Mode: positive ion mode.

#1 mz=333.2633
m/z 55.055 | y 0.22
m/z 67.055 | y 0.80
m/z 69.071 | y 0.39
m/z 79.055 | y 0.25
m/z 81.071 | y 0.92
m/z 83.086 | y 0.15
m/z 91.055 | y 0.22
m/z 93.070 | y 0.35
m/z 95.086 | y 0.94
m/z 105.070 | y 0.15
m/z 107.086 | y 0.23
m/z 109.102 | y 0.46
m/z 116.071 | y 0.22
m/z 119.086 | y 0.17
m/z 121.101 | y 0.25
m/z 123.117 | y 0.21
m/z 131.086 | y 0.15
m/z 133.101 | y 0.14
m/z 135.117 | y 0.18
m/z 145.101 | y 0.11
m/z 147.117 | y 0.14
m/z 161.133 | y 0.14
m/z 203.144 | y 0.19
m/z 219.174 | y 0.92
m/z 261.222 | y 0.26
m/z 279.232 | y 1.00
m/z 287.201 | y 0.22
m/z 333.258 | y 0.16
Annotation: Likely formula C18H36O5 ([M+H]+, ion C18H37O5+). Class: Fatty Acyls. Estimated probability 0.96. Retention time: 4.3 min. Collision energy 40.
Annotated peaks: m/z 55.055 C4H7+; m/z 67.055 C5H7+; m/z 69.071 C5H9+; m/z 79.055 C6H7+; m/z 81.071 C6H9+; m/z 83.086 C6H11+; m/z 91.055 C7H7+; m/z 93.070 C7H9+; m/z 95.086 C7H11+; m/z 105.070 C8H9+; m/z 107.086 C8H11+; m/z 109.102 C8H13+; m/z 119.086 C9H11+; m/z 121.101 C9H13+; m/z 123.117 C9H15+; m/z 131.086 C10H11+; m/z 133.101 C10H13+; m/z 135.117 C10H15+; m/z 145.101 C11H13+; m/z 147.117 C11H15+; m/z 161.133 C12H17+; m/z 219.174 C15H23O+; m/z 261.222 C18H29O+ loss of H8O4
Possible structures for C18H36O5 [M+H]+ (probability): 0.05 CCCCCC(O)C(O)CC(O)CCCCCCCCC(=O)O (in silico); 0.04 9,10,13-trihydroxystearic acid, CCCCCC(O)CCC(O)C(O)CCCCCCCC(=O)O; 0.03 9,12,13-trihydroxyoctadecanoic acid, CCCCCC(O)C(O)CCC(O)CCCCCCCC(=O)O (in silico); 0.88 something else

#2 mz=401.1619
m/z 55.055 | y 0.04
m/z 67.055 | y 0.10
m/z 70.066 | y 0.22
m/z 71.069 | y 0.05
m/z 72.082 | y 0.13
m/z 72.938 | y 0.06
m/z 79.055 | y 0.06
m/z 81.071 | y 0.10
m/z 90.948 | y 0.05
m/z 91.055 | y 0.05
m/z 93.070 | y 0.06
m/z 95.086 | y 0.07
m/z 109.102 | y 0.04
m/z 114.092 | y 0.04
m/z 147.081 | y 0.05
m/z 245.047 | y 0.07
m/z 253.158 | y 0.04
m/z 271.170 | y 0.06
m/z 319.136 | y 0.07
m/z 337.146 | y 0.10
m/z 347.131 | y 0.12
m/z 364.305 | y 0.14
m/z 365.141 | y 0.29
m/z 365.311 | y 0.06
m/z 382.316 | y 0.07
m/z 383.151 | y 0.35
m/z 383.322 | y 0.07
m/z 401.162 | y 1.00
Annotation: Mass differences fit 2 H2O to 365.141, 3 H2O to 347.131, CH2O2 + H2O to 337.146. Formula candidates: C20H22FN4O4+, score 0.84. Top candidate: [M+H]+ of C20H21FN4O4. Assuming C20H22FN4O4+: fragments: 383.151 C20H20FN4O3+, 365.141 C20H18FN4O2+, 347.131 C20H16FN4O+, 337.146 C19H18FN4O+, 147.081 C10H11O+, 114.092 C6H12NO+, 109.102 C8H13+, 95.086 C7H11+, 91.055 C7H7+, 81.071 C6H9+, 72.082 C4H10N+, 70.066 C4H8N+, 67.055 C5H7+, 55.055 C4H7+. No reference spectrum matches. Retention time: 4.2 min. Collision energy 40.

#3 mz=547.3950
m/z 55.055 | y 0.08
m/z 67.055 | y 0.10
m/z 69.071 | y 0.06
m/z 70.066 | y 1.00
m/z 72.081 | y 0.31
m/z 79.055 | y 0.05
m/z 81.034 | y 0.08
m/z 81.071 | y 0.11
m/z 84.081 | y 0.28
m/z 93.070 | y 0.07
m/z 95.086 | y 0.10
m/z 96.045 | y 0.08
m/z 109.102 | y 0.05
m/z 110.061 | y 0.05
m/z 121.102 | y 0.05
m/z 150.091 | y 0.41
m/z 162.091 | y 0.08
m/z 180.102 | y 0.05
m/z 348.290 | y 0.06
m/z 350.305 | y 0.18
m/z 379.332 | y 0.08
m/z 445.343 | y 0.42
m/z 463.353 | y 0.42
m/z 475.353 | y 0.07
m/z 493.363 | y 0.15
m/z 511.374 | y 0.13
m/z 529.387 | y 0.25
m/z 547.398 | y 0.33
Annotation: Mass differences fit H2O to 529.387. Low-mass fragments fit 110.061 C6H8NO+, 96.045 C5H6NO+, 95.086 C7H11+, 93.070 C7H9+, 84.081 C5H10N+, 81.071 C6H9+, 81.034 C5H5O+, 72.081 C4H10N+, 70.066 C4H8N+, 69.071 C5H9+, 67.055 C5H7+, 55.055 C4H7+. Often a marker: 84.081 (lysine or pipecolate immonium), 70.066 (proline immonium); isomers are possible. No formula scored well. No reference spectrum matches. Retention time: 4.4 min. Collision energy 40.

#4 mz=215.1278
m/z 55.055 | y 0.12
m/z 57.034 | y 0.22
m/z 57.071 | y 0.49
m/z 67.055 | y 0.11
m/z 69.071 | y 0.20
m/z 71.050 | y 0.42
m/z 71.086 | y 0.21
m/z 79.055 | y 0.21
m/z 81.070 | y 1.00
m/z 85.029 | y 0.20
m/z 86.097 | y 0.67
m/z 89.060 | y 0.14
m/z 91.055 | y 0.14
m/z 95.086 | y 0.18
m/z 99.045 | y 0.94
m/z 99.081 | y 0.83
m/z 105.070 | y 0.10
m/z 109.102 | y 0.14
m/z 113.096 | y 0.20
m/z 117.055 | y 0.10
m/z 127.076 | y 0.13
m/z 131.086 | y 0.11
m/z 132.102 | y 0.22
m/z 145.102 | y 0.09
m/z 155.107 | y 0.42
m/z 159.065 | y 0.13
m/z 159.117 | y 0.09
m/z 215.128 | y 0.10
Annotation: Mass differences fit C4H8 to 159.065, C2H4O2 to 155.107, C6H10O4 to 69.071. Low-mass fragments fit 127.076 C7H11O2+, 117.055 C5H9O3+, 113.096 C7H13O+, 109.102 C8H13+, 99.081 C6H11O+, 99.045 C5H7O2+, 95.086 C7H11+, 89.060 C4H9O2+, 86.097 C5H12N+, 85.029 C4H5O2+, 81.070 C6H9+, 79.055 C6H7+, 71.086 C5H11+, 71.050 C4H7O+, 69.071 C5H9+, 67.055 C5H7+, 57.071 C4H9+, 57.034 C3H5O+, 55.055 C4H7+. Often a marker: 86.097 (leucine or isoleucine immonium); isomers are possible. No formula scored well. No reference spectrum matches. Retention time: 4.0 min. Collision energy 40.

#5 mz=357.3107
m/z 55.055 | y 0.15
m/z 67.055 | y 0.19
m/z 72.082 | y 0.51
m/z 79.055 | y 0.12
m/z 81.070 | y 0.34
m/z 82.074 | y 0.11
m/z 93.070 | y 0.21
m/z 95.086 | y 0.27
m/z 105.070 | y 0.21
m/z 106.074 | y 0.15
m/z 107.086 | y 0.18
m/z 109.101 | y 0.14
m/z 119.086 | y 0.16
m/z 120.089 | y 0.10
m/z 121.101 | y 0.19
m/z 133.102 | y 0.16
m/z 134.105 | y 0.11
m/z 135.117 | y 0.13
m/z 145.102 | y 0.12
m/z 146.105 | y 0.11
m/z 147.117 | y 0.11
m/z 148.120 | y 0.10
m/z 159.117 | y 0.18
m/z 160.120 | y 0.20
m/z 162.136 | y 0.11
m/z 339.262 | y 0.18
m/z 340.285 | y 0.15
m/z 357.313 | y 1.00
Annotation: Ion formula probably C20H41N2O3+. This spectrum alone may not be enough to confirm it. Estimated probability 0.59. The spectrum may be mixed. Retention time: 4.4 min. Collision energy 40.
Annotated peaks: m/z 55.055 C4H7+; m/z 67.055 C5H7+; m/z 72.082 C4H10N+; m/z 79.055 C6H7+; m/z 81.070 C6H9+; m/z 93.070 C7H9+; m/z 95.086 C7H11+; m/z 105.070 C8H9+; m/z 107.086 C8H11+; m/z 109.101 C8H13+; m/z 119.086 C9H11+; m/z 121.101 C9H13+; m/z 133.102 C10H13+; m/z 135.117 C10H15+; m/z 145.102 C11H13+; m/z 147.117 C11H15+; m/z 159.117 C12H15+; m/z 340.285 C20H38NO3+ loss of NH3; m/z 357.313 C20H41N2O3+ (precursor)
Possible structures for C20H40N2O3 [M+H]+ (probability): 0.11 N6-myristoyl lysine, CCCCCCCCCCCCCC(=O)NCCCCC(N)C(=O)O; 0.03 Lys-C14:0, CCCCCCCCCCCCCC(=O)NC(CCCCN)C(=O)O; 0.86 something else

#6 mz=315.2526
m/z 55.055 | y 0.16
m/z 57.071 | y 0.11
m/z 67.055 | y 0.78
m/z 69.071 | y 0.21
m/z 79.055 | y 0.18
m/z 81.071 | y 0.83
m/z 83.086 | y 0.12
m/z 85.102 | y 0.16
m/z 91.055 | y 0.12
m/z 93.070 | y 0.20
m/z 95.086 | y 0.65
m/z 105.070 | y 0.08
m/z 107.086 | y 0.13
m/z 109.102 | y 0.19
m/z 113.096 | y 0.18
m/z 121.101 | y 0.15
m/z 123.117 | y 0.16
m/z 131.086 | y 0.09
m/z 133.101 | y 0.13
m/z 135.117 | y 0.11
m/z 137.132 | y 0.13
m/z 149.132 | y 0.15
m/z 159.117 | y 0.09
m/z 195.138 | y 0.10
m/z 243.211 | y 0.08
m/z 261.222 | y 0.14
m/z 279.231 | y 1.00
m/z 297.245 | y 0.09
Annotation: The ion is C18H35O4+. Estimated probability 1.00. Retention time: 4.6 min. Collision energy 40.
Annotated peaks: m/z 55.055 C4H7+; m/z 57.071 C4H9+; m/z 67.055 C5H7+; m/z 69.071 C5H9+; m/z 79.055 C6H7+; m/z 81.071 C6H9+; m/z 83.086 C6H11+; m/z 85.102 C6H13+; m/z 91.055 C7H7+; m/z 93.070 C7H9+; m/z 95.086 C7H11+; m/z 105.070 C8H9+; m/z 107.086 C8H11+; m/z 109.102 C8H13+; m/z 113.096 C7H13O+; m/z 121.101 C9H13+; m/z 123.117 C9H15+; m/z 131.086 C10H11+; m/z 133.101 C10H13+; m/z 135.117 C10H15+; m/z 137.132 C10H17+; m/z 149.132 C11H17+; m/z 159.117 C12H15+; m/z 243.211 C18H27+ loss of H8O4; m/z 261.222 C18H29O+ loss of 3 H2O; m/z 297.245 C18H33O3+ loss of H2O

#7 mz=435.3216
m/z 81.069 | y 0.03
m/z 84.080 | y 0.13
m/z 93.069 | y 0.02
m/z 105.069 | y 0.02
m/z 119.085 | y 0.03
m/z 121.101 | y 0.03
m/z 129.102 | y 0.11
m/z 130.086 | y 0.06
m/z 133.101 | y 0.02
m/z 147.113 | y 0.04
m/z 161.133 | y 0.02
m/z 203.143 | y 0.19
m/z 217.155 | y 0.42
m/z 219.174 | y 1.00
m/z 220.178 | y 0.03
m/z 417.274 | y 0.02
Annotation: Ion formula probably C25H43N2O4+. Estimated probability 0.54. Retention time: 4.2 min. Collision energy 40.
Annotated peaks: m/z 129.102 C6H13N2O+; m/z 130.086 C6H12NO2+; m/z 203.143 C14H19O+; m/z 217.155 C10H21N2O3+; m/z 219.174 C15H23O+

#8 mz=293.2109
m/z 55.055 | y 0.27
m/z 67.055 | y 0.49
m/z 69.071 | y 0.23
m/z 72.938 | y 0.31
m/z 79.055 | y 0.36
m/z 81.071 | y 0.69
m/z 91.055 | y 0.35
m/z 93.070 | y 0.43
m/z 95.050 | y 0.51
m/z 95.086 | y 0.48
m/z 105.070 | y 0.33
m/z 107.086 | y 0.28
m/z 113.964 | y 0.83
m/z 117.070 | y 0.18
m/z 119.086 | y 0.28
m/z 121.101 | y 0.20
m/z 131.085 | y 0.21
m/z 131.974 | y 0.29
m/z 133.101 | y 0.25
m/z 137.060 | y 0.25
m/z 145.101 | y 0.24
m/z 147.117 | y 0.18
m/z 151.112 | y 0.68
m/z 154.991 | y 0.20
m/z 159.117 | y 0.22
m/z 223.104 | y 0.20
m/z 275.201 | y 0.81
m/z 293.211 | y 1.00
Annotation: The ion is C18H29O3+. Estimated probability 0.99. Retention time: 4.8 min. Collision energy 40.
Annotated peaks: m/z 55.055 C4H7+; m/z 67.055 C5H7+; m/z 69.071 C5H9+; m/z 79.055 C6H7+; m/z 81.071 C6H9+; m/z 91.055 C7H7+; m/z 93.070 C7H9+; m/z 95.050 C6H7O+; m/z 95.086 C7H11+; m/z 105.070 C8H9+; m/z 107.086 C8H11+; m/z 117.070 C9H9+; m/z 119.086 C9H11+; m/z 121.101 C9H13+; m/z 131.085 C10H11+; m/z 133.101 C10H13+; m/z 137.060 C8H9O2+; m/z 145.101 C11H13+; m/z 147.117 C11H15+; m/z 151.112 C10H15O+; m/z 159.117 C12H15+; m/z 275.201 C18H27O2+ loss of H2O; m/z 293.211 C18H29O3+ (precursor)

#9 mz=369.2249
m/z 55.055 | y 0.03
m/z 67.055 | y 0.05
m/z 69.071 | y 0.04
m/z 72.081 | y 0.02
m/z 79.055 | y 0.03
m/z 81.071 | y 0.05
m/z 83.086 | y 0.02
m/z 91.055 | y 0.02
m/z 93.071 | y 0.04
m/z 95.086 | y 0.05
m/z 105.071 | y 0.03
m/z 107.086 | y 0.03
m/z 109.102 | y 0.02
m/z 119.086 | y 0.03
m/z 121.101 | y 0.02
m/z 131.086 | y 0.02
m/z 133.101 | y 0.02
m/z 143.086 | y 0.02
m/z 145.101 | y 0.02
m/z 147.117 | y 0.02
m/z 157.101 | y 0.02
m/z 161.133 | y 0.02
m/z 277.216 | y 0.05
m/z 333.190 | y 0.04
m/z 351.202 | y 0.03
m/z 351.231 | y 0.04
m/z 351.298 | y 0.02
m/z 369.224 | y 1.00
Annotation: Low-mass fragments fit 161.133 C12H17+, 157.101 C12H13+, 147.117 C11H15+, 145.101 C11H13+, 143.086 C11H11+, 133.101 C10H13+, 131.086 C10H11+, 121.101 C9H13+, 119.086 C9H11+, 109.102 C8H13+, 107.086 C8H11+, 105.071 C8H9+, 95.086 C7H11+, 93.071 C7H9+, 91.055 C7H7+, 83.086 C6H11+, 81.071 C6H9+, 79.055 C6H7+, 72.081 C4H10N+, 69.071 C5H9+, 67.055 C5H7+. Often a marker: 91.055 (benzyl or tropylium); isomers are possible. No formula scored well. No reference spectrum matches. Retention time: 4.2 min. Collision energy 40.

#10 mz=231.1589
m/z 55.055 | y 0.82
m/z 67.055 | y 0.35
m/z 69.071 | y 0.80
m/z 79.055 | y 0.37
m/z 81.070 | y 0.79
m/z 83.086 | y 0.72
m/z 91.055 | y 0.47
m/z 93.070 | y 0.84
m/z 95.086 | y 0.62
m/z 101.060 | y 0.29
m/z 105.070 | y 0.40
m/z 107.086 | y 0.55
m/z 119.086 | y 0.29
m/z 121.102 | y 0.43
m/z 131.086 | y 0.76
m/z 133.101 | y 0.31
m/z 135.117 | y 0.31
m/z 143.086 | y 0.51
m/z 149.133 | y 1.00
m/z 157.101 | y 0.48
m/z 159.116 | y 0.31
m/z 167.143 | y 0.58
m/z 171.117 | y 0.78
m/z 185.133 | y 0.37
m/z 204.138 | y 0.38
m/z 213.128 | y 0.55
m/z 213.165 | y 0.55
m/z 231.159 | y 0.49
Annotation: Mass differences fit CH2O2 + H2O to 167.143. Low-mass fragments fit 101.060 C5H9O2+, 95.086 C7H11+, 83.086 C6H11+, 81.070 C6H9+, 69.071 C5H9+, 67.055 C5H7+, 55.055 C4H7+. No formula scored well. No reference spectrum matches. Retention time: 4.6 min. Collision energy 40.

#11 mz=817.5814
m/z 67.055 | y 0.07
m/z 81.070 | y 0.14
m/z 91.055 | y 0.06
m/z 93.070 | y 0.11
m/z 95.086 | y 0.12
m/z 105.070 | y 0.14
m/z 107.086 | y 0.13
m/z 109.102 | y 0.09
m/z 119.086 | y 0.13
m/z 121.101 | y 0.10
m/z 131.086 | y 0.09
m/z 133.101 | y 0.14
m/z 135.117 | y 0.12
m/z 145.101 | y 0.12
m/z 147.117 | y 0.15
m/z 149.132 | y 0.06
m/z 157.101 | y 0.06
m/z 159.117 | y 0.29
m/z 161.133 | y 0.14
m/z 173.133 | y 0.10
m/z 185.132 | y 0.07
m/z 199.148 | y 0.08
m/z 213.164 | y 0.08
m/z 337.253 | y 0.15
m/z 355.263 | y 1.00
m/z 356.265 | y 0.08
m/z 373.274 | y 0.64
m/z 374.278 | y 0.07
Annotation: The ion is C48H81O10+. Estimated probability 1.00. Retention time: 4.6 min. Collision energy 40.
Annotated peaks: m/z 67.055 C5H7+; m/z 81.070 C6H9+; m/z 91.055 C7H7+; m/z 93.070 C7H9+; m/z 95.086 C7H11+; m/z 105.070 C8H9+; m/z 107.086 C8H11+; m/z 109.102 C8H13+; m/z 119.086 C9H11+; m/z 121.101 C9H13+; m/z 131.086 C10H11+; m/z 133.101 C10H13+; m/z 135.117 C10H15+; m/z 145.101 C11H13+; m/z 147.117 C11H15+; m/z 149.132 C11H17+; m/z 157.101 C12H13+; m/z 159.117 C12H15+; m/z 161.133 C12H17+; m/z 173.133 C13H17+; m/z 185.132 C14H17+; m/z 199.148 C15H19+; m/z 337.253 C24H33O+; m/z 373.274 C24H37O3+
Possible structures for C24H40O5 [2M+H]+ (probability): 0.30 Muricholic acid, CC(CCC(=O)O)C1CCC2C3C(O)C(O)C4CC(O)CCC4(C)C3CCC12C; 0.70 something else

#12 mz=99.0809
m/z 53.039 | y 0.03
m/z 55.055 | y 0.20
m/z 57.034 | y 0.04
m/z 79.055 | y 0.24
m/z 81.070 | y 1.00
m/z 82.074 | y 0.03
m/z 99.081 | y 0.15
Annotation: Likely formula C6H10O ([M+H]+, ion C6H11O+). Estimated probability 0.79. Retention time: 3.8 min. Collision energy 40.
Annotated peaks: m/z 55.055 C4H7+ loss of C2H4O; m/z 81.070 C6H9+ loss of H2O; m/z 99.081 C6H11O+ (precursor)
Possible structures for C6H10O [M+H]+ (probability): 0.18 Cyclohexanone, O=C1CCCCC1; 0.08 3-methylcyclopentanone, CC1CCC(=O)C1; 0.07 4-hexen-3-one, CC=CC(=O)CC; 0.67 something else

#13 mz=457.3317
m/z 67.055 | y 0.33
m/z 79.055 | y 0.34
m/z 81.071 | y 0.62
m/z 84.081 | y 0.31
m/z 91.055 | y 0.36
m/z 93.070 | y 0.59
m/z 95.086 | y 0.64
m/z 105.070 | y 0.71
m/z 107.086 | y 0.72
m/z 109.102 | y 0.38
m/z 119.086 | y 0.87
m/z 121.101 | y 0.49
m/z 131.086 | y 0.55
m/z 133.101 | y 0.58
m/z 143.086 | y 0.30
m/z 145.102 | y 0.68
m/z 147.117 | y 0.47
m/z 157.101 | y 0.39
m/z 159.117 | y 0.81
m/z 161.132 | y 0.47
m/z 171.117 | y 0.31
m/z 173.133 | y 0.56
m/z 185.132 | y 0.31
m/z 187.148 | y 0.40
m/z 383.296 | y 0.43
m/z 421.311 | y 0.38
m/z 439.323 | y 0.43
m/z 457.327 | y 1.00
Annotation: Mass differences fit H2O to 439.323, 2 H2O to 421.311. Low-mass fragments fit 173.133 C13H17+, 157.101 C12H13+, 147.117 C11H15+, 145.102 C11H13+, 143.086 C11H11+, 133.101 C10H13+, 131.086 C10H11+, 121.101 C9H13+, 119.086 C9H11+, 109.102 C8H13+, 107.086 C8H11+, 105.070 C8H9+, 95.086 C7H11+, 93.070 C7H9+, 91.055 C7H7+, 84.081 C5H10N+, 81.071 C6H9+, 79.055 C6H7+, 67.055 C5H7+. Often a marker: 91.055 (benzyl or tropylium), 84.081 (lysine or pipecolate immonium); isomers are possible. No formula scored well. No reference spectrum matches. Retention time: 4.0 min. Collision energy 40.

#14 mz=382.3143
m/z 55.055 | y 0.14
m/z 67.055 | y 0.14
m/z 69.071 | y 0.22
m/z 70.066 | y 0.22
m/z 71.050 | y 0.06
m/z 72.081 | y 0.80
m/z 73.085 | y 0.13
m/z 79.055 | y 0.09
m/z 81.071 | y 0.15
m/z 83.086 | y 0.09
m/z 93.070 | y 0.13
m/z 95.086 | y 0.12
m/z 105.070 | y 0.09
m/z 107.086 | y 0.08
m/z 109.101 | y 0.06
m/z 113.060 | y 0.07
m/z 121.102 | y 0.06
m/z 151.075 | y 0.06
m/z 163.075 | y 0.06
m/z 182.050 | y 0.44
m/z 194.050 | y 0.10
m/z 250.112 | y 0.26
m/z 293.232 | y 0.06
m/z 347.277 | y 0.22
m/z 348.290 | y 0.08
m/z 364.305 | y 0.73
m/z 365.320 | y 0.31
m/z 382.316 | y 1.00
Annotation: Mass differences fit H2O to 364.305, H2O + NH3 to 347.277. Low-mass fragments fit 121.102 C9H13+, 113.060 C6H9O2+, 109.101 C8H13+, 107.086 C8H11+, 105.070 C8H9+, 95.086 C7H11+, 93.070 C7H9+, 83.086 C6H11+, 81.071 C6H9+, 79.055 C6H7+, 72.081 C4H10N+, 71.050 C4H7O+, 70.066 C4H8N+, 69.071 C5H9+, 67.055 C5H7+. Often a marker: 70.066 (proline immonium); isomers are possible. No formula scored well. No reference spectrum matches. Retention time: 4.4 min. Collision energy 40.

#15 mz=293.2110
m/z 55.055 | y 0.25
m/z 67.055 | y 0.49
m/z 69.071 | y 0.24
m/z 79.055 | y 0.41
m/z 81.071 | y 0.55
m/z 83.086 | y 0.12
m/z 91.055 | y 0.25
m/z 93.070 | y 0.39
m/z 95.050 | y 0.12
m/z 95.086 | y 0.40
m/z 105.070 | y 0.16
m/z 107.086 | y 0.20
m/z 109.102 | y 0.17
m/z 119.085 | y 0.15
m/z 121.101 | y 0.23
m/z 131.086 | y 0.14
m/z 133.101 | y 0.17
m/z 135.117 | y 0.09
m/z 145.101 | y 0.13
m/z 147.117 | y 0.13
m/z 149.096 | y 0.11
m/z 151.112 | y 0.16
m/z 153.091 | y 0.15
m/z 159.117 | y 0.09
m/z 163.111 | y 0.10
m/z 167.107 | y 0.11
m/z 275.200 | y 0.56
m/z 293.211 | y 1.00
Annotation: The ion is C18H29O3+. Possibly formed in the source. Estimated probability 1.00. Retention time: 4.2 min. Collision energy 40.
Annotated peaks: m/z 55.055 C4H7+; m/z 67.055 C5H7+; m/z 69.071 C5H9+; m/z 79.055 C6H7+; m/z 81.071 C6H9+; m/z 83.086 C6H11+; m/z 91.055 C7H7+; m/z 93.070 C7H9+; m/z 95.050 C6H7O+; m/z 95.086 C7H11+; m/z 105.070 C8H9+; m/z 107.086 C8H11+; m/z 109.102 C8H13+; m/z 119.085 C9H11+; m/z 121.101 C9H13+; m/z 131.086 C10H11+; m/z 133.101 C10H13+; m/z 135.117 C10H15+; m/z 145.101 C11H13+; m/z 147.117 C11H15+; m/z 149.096 C10H13O+; m/z 151.112 C10H15O+; m/z 153.091 C9H13O2+; m/z 159.117 C12H15+; m/z 167.107 C10H15O2+; m/z 293.211 C18H29O3+ (precursor)

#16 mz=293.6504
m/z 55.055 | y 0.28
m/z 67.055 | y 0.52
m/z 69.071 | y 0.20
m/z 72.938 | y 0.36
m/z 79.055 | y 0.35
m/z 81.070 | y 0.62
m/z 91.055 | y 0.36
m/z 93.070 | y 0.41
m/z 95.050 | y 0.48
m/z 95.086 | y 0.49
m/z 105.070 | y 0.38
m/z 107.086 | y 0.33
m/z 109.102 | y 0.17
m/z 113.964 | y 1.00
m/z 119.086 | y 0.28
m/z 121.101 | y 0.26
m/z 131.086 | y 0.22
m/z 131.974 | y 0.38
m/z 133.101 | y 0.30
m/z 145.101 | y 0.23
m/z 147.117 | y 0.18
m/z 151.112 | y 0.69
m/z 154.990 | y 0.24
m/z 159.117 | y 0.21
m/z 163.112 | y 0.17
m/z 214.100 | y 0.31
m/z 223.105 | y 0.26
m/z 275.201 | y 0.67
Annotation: Low-mass fragments fit 93.070 C7H9+, 91.055 C7H7+, 81.070 C6H9+, 79.055 C6H7+, 69.071 C5H9+, 67.055 C5H7+, 55.055 C4H7+. Often a marker: 91.055 (benzyl or tropylium); isomers are possible. No formula scored well. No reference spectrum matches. The spectrum may be mixed. Retention time: 4.8 min. Collision energy 40.

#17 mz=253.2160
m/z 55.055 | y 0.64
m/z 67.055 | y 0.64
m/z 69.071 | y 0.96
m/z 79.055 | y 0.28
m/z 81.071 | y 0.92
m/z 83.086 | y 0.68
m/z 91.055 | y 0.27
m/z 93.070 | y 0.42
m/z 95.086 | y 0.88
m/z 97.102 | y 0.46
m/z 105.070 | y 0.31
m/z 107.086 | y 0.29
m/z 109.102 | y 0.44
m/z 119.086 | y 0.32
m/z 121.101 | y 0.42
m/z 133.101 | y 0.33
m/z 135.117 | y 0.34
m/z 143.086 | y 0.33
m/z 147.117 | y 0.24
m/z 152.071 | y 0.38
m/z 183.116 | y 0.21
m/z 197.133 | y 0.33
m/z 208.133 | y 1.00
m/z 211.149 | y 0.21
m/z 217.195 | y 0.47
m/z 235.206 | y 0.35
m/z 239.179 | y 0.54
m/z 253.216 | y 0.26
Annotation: The ion is C16H29O2+. Estimated probability 1.00. Retention time: 4.5 min. Collision energy 40.
Annotated peaks: m/z 55.055 C4H7+; m/z 67.055 C5H7+; m/z 69.071 C5H9+; m/z 79.055 C6H7+; m/z 81.071 C6H9+; m/z 83.086 C6H11+; m/z 91.055 C7H7+; m/z 93.070 C7H9+; m/z 95.086 C7H11+; m/z 97.102 C7H13+; m/z 105.070 C8H9+; m/z 107.086 C8H11+; m/z 109.102 C8H13+; m/z 119.086 C9H11+; m/z 121.101 C9H13+; m/z 133.101 C10H13+; m/z 135.117 C10H15+; m/z 217.195 C16H25+ loss of 2 H2O; m/z 235.206 C16H27O+ loss of H2O; m/z 253.216 C16H29O2+ (precursor)

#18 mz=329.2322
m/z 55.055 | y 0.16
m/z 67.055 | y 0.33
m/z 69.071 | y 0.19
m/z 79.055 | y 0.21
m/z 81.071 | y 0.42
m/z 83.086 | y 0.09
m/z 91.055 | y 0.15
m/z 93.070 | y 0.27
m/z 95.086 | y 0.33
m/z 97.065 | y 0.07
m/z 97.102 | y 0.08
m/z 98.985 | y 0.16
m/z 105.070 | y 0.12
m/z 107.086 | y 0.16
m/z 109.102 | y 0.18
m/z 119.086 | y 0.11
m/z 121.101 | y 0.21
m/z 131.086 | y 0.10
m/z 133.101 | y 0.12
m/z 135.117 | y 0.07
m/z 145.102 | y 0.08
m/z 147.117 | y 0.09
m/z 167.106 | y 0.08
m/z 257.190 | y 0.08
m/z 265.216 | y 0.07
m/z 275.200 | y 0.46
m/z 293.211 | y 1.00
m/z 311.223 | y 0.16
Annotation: Likely formula C18H32O5 ([M+H]+, ion C18H33O5+). Estimated probability 0.70. Retention time: 4.2 min. Collision energy 40.
Annotated peaks: m/z 55.055 C4H7+; m/z 67.055 C5H7+; m/z 69.071 C5H9+; m/z 79.055 C6H7+; m/z 81.071 C6H9+; m/z 83.086 C6H11+; m/z 91.055 C7H7+; m/z 93.070 C7H9+; m/z 95.086 C7H11+; m/z 97.065 C6H9O+; m/z 97.102 C7H13+; m/z 105.070 C8H9+; m/z 107.086 C8H11+; m/z 109.102 C8H13+; m/z 119.086 C9H11+; m/z 121.101 C9H13+; m/z 131.086 C10H11+; m/z 133.101 C10H13+; m/z 135.117 C10H15+; m/z 145.102 C11H13+; m/z 147.117 C11H15+; m/z 167.106 C10H15O2+; m/z 257.190 C18H25O+ loss of H8O4; m/z 293.211 C18H29O3+ loss of 2 H2O; m/z 311.223 C18H31O4+ loss of H2O

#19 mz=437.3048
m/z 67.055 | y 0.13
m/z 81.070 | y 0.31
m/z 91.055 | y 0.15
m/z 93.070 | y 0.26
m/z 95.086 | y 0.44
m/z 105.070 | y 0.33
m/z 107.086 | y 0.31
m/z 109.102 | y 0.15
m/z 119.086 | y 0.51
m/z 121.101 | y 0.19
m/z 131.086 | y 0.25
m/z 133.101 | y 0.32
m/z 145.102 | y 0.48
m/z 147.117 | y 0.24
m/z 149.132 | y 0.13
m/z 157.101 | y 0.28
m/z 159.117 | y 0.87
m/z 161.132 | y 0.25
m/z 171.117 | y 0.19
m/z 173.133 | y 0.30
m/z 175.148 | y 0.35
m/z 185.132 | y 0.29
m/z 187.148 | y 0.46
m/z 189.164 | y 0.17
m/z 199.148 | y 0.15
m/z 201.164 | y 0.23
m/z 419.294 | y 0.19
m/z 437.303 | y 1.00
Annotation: Low-mass fragments fit 173.133 C13H17+, 145.102 C11H13+, 133.101 C10H13+, 131.086 C10H11+, 121.101 C9H13+, 119.086 C9H11+, 109.102 C8H13+, 107.086 C8H11+, 105.070 C8H9+, 95.086 C7H11+, 93.070 C7H9+, 91.055 C7H7+, 81.070 C6H9+, 67.055 C5H7+. Often a marker: 91.055 (benzyl or tropylium); isomers are possible. No formula scored well. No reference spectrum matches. Retention time: 4.8 min. Collision energy 40.

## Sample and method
Sample origin: Mus musculus
Mass spectrometer: ABI Sciex 5600 TripleTOF
Sample: material: Feces; treatment: ovariectomy plus saline injection; sample source: feces; chromatography: Reversed phase; ACQUITY UPLC BEH C18 (100 x 2.1mm,1.7um)
Title: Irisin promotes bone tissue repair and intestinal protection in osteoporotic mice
